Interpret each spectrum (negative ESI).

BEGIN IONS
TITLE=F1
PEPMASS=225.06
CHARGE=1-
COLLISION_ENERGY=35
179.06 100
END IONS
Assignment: Tentative composition C7H13O8-. Eluted at 3.9 min.

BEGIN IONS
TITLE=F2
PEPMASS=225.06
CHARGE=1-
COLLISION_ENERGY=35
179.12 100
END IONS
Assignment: Tentative composition C7H13O8-. Another ion of the same compound would help confirm this. Eluted at 3.5 min.

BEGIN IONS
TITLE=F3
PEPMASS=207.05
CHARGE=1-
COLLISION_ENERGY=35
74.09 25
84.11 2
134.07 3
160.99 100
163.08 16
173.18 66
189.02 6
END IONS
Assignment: Tentative composition C7H11O7-. This scan alone may not settle the call. Eluted at 3.4 min.

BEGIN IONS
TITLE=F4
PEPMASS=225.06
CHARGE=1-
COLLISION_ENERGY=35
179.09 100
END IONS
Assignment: Tentative composition C7H13O8-. Another ion of the same compound would help confirm this. Eluted at 3.5 min.

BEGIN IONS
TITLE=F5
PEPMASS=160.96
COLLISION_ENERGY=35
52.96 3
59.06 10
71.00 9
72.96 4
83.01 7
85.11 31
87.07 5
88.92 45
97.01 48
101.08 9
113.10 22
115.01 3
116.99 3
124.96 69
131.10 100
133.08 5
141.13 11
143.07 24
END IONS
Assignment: Tentative composition C6H3Cl2O-. Possibly formed in the source. Eluted at 3.7 min.

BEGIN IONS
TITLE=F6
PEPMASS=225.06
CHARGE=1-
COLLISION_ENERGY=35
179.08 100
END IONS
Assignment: Tentative composition C7H13O8-. This scan alone may not settle the call. Eluted at 3.7 min.

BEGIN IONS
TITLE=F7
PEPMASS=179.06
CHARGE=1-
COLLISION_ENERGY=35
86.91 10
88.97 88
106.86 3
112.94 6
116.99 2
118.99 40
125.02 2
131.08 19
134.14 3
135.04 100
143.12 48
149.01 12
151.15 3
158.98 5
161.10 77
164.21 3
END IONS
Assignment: Tentative composition C6H11O6-. Another ion of the same compound would help confirm this. Eluted at 3.9 min.

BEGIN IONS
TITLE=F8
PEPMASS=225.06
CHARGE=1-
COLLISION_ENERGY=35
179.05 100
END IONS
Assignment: Tentative composition C7H13O8-. Another ion of the same compound would help confirm this. Eluted at 3.4 min.

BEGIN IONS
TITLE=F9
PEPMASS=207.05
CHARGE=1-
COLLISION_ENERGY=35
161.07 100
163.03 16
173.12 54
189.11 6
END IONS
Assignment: Tentative composition C7H11O7-. This scan alone may not settle the call. Eluted at 3.3 min.

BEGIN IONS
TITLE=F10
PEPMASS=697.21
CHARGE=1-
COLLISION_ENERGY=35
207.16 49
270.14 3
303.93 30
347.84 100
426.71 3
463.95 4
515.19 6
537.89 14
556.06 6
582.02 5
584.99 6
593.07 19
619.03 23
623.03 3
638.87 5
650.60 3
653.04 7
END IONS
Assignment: Tentative composition C32H37N6O8S2-. Another ion of the same compound would help confirm this. Eluted at 3.4 min.

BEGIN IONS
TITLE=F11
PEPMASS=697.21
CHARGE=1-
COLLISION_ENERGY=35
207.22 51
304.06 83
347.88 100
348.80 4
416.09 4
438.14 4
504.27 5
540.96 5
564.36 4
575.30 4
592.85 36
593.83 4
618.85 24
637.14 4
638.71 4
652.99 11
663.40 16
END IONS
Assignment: Tentative composition C32H37N6O8S2-. Another ion of the same compound would help confirm this. Eluted at 3.7 min.

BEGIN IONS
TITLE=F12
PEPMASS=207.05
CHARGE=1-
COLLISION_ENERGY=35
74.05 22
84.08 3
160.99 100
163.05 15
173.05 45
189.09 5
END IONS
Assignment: Tentative composition C7H11O7-. This scan alone may not settle the call. Eluted at 3.4 min.

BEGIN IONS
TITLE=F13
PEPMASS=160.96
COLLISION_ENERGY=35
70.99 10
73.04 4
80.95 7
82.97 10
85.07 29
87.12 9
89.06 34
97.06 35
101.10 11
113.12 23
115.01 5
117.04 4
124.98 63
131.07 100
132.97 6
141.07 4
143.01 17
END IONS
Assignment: Tentative composition C6H3Cl2O-. Possibly formed in the source. Eluted at 3.6 min.

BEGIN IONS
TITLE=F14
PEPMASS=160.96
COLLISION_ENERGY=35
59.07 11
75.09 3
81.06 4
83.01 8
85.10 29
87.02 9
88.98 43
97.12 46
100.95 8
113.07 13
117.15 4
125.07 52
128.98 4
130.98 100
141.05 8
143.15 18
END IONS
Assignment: Tentative composition C6H3Cl2O-. Possibly formed in the source. Eluted at 3.5 min.

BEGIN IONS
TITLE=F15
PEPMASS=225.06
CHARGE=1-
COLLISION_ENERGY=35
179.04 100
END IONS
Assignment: Tentative composition C7H13O8-. This scan alone may not settle the call. Eluted at 3.8 min.

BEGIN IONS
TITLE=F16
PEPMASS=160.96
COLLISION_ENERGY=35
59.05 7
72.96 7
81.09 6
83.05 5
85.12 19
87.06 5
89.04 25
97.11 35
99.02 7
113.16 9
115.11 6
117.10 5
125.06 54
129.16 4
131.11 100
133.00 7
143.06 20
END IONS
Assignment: Tentative composition C6H3Cl2O-. Possibly formed in the source. Eluted at 3.9 min.

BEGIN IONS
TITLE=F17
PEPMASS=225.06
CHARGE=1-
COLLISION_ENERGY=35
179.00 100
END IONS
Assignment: Tentative composition C7H13O8-. This scan alone may not settle the call. Eluted at 3.9 min.

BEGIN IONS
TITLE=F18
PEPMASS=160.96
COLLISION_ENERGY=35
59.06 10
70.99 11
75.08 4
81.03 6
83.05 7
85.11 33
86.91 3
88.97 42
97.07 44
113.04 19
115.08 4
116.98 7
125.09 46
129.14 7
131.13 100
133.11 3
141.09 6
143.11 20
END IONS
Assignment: Tentative composition C6H3Cl2O-. Possibly formed in the source. Eluted at 3.5 min.

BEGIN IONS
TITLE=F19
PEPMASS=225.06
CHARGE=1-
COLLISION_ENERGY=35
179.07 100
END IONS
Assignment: Tentative composition C7H13O8-. Another ion of the same compound would help confirm this. Eluted at 3.4 min.

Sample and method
Listed for the study as a whole: Jatropha curcas, blank sample
MS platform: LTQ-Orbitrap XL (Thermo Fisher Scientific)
Sample: tissue: fruit; isolate: KDRI2022_SE15_JC0004; dev stage: stage 4; organism: Jatropha curcas
Title: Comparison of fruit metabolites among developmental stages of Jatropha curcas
